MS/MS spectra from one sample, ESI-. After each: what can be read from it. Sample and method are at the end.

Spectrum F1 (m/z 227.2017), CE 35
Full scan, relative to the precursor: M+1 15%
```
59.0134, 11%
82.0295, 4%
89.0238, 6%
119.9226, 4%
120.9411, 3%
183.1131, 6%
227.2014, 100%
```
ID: Ion C14H27O2-, likely [M-H]- of C14H28O2; structure open. Observed at 150 s.

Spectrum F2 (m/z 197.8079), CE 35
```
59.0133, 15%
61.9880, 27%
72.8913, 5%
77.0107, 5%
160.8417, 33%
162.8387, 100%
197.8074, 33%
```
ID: Likely inorganic or metal-containing ion. A better scan would help confirm this. Estimated probability 0.78. Observed at 150 s.

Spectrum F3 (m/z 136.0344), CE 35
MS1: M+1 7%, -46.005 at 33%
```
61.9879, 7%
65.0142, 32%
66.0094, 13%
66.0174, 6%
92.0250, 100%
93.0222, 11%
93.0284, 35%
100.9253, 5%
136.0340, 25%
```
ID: Ion formula C5H3N4O-; adduct and structure open. What was isolated is the M+1 isotope of that ion. Estimated probability 0.98. Observed at 150 s.

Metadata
Species: Vibrio cholerae
MS platform: Thermo Fusion Orbitrap
Run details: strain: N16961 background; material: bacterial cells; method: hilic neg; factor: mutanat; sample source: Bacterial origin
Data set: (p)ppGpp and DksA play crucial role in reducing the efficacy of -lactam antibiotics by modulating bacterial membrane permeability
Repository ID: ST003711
